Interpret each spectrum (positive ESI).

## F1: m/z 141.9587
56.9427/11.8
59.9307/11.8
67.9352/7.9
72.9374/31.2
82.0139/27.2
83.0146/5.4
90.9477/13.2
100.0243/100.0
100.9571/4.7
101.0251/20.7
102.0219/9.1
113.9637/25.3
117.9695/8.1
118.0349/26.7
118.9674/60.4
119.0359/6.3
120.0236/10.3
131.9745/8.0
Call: Likely inorganic or metal-containing ion. (p = 0.80). Eluted at 0.2 min.

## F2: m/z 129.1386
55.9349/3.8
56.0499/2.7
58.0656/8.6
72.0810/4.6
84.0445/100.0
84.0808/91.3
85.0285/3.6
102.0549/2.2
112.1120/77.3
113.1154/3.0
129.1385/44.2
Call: Ion formula C7H17N2+; adduct and structure open. Possibly formed in the source. (p = 1.00). Eluted at 0.2 min.
Fragment ions: 58.0656: C3H8N+ loss of C4H9N; 72.0810: C4H10N+ loss of C3H7N; 84.0808: C5H10N+ loss of C2H7N; 112.1120: C7H14N+ loss of NH3; 129.1385: C7H17N2+ (precursor)

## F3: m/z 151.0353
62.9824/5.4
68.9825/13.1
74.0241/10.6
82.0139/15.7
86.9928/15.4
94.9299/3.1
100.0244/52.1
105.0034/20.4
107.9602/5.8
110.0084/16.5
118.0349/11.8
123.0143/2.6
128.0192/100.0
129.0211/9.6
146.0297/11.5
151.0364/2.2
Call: Likely magnesium adduct ion: MgC5H7N2O2+. A better scan would help confirm this. (p = 0.77). Eluted at 0.2 min.

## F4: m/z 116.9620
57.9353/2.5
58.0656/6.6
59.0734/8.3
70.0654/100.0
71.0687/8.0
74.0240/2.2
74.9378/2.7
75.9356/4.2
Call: Likely inorganic or metal-containing ion. A better scan would help confirm this. (p = 0.78). Eluted at 0.2 min.

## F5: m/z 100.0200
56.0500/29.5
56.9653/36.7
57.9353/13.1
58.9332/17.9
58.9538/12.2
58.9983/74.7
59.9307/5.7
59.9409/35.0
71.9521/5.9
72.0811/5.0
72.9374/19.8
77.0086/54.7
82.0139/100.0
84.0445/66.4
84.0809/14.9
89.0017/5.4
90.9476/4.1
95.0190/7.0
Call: No formula scored well. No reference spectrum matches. Eluted at 0.2 min.

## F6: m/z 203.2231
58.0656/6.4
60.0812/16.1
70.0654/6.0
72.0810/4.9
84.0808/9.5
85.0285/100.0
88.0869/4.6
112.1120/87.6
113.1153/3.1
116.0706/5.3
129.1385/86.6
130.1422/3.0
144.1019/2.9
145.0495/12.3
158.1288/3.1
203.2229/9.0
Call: Best structure, with high confidence: Spermine, NCCCNCCCCNCCCN (C10H26N4, [M+H]+). Some main peaks are unassigned, so the spectrum may be mixed. Eluted at 0.2 min.

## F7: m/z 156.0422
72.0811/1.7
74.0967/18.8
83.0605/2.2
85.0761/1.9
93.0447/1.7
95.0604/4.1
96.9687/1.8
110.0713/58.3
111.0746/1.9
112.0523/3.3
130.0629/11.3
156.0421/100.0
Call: Likely inorganic or metal-containing ion. A better scan would help confirm this. (p = 0.78). Eluted at 0.2 min.

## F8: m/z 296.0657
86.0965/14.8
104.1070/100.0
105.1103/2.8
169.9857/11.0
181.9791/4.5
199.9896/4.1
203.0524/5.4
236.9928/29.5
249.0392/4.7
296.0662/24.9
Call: [M+K]+ of C8H20NO6P, probably Glycero-3-phosphocholine, C[N+](C)(C)CCOP(=O)([O-])OCC(O)CO. (p = 0.82). Eluted at 0.3 min.
Fragment ions: 86.0965: C5H12N+; 104.1070: C5H14NO+ choline; 236.9928: C5H11KO6P+ from *CCOP(=O)([O-])OCC(O)CO; 296.0662: C8H20KNO6P+ (precursor)
Possible structures for C8H20NO6P [M+K]+ (probability): Glycero-3-phosphocholine, C[N+](C)(C)CCOP(=O)([O-])OCC(O)CO (0.82); something else (0.18)

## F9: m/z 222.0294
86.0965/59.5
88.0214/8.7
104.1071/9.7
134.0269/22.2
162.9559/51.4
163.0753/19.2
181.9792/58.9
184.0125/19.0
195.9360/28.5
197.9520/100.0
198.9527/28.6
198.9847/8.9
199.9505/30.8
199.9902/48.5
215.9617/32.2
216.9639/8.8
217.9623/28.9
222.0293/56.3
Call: Tentative composition C5H14KNO4P+. Some main peaks are unassigned, so the spectrum may be mixed. Eluted at 0.3 min.

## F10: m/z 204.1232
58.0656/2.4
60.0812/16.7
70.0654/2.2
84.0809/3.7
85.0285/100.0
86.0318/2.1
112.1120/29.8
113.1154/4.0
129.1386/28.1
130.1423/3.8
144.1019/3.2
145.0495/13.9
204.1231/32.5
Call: Tentatively Acetylcarnitine, CC(=O)OC(CC(=O)O)C[N+](C)(C)C or a related isomer (C9H18NO4, [M]+). (p = 0.70). Eluted at 0.3 min.
Fragment ions: 60.0812: C3H10N+; 85.0285: C4H5O2+; 112.1120: C7H14N+ loss of C2H4O4; 145.0495: C6H9O4+ loss of C3H9N; 204.1231: C9H18NO4+ (precursor)
Possible structures for C9H18NO4 [M+H]+ (probability): Acetylcarnitine, CC(=O)OC(CC(=O)O)C[N+](C)(C)C (0.30); something else (0.70)

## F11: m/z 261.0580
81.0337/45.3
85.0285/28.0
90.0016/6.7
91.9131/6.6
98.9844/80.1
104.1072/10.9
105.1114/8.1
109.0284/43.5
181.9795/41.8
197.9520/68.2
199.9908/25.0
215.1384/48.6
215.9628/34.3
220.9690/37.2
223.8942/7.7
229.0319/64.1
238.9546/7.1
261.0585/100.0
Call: Tentative composition C8H14NaO8+. A better scan would help confirm this. Eluted at 0.3 min.

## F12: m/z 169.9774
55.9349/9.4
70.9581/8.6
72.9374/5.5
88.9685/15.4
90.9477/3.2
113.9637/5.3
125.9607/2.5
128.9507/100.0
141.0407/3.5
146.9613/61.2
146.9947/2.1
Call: Likely inorganic or metal-containing ion. (p = 0.80). Eluted at 0.3 min.

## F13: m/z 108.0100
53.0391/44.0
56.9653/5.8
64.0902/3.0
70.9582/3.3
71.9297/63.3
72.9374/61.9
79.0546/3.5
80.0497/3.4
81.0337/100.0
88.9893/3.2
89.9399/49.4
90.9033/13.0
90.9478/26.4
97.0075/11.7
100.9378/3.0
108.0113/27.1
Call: No formula scored well. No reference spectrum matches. Eluted at 0.3 min.

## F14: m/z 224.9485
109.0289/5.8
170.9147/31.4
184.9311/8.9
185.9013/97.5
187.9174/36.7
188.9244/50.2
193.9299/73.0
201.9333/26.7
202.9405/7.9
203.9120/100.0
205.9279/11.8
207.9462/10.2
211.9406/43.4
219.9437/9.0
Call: Likely inorganic or metal-containing ion. (p = 0.80). Eluted at 0.3 min.

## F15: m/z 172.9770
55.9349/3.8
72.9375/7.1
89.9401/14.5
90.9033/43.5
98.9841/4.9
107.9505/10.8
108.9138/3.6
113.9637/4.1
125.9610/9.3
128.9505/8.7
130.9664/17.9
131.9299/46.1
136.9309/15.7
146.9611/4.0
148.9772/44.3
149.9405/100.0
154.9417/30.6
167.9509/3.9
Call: Likely inorganic or metal-containing ion. (p = 0.80). Eluted at 0.3 min.

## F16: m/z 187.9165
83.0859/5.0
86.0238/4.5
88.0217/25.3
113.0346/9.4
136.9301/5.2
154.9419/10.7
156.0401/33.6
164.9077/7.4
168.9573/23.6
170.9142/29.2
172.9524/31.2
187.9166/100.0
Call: No formula scored well. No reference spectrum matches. Eluted at 0.4 min.

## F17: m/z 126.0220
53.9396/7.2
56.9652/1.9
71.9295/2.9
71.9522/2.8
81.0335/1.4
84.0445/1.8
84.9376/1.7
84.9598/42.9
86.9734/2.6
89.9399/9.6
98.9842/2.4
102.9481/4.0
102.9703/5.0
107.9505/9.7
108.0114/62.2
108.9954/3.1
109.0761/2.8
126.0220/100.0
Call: Best structure, with high confidence: Taurine, NCCS(=O)(=O)O (C2H7NO3S, [M+H]+). Eluted at 0.4 min.

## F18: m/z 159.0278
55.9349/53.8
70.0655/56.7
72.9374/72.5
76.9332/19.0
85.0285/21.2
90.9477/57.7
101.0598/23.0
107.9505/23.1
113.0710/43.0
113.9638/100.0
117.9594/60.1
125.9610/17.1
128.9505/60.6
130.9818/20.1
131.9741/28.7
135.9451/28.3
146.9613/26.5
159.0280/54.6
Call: Likely inorganic or metal-containing ion. (p = 0.80). Eluted at 0.4 min.

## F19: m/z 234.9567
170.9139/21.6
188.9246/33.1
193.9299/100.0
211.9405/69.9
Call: Likely inorganic or metal-containing ion. (p = 0.80). Eluted at 0.4 min.

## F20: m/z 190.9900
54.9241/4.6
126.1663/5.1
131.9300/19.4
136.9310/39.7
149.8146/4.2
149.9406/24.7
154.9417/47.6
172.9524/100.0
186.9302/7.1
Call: Likely inorganic or metal-containing ion. (p = 0.65). Eluted at 0.4 min.

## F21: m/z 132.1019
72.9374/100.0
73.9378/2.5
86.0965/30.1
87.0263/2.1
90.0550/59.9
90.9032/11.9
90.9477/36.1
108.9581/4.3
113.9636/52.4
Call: C6H14NO2+; most likely C6H13NO2 as [M+H]+. No structure assigned. Some main peaks are unassigned, so the spectrum may be mixed. Eluted at 0.4 min.

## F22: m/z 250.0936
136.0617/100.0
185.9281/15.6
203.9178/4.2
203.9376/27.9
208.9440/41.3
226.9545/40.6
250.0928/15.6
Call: Tentative composition C10H12N5O3+. A better scan would help confirm this. Some main peaks are unassigned, so the spectrum may be mixed. Eluted at 0.4 min.

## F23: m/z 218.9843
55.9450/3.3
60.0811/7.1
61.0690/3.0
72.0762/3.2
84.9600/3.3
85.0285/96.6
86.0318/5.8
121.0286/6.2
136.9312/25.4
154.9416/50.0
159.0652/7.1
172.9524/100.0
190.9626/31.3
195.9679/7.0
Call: Likely inorganic or metal-containing ion. (p = 0.80). Eluted at 0.4 min.

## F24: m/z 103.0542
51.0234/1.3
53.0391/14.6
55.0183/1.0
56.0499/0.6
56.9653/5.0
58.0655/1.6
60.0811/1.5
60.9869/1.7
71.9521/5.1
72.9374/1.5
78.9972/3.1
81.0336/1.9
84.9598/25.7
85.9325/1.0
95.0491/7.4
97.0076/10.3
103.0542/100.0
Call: Ion formula C8H7+; adduct and structure open. Another ion of the same compound would help confirm this. Eluted at 0.5 min.

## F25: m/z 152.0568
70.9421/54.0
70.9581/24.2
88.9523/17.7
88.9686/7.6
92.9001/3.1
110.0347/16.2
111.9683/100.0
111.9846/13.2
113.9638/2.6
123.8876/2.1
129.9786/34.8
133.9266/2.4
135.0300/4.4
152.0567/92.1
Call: Likely inorganic or metal-containing ion. (p = 0.80). Eluted at 0.5 min.

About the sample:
Organism or sample type: Mus musculus
Mass spectrometer: Q Exactive
Method: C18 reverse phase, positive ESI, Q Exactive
Sex: female
Extract: methanol-water (1:1)
Dataset: ABX 3D Mouse Plates 17-21
Tags: Antibiotics, mouse models
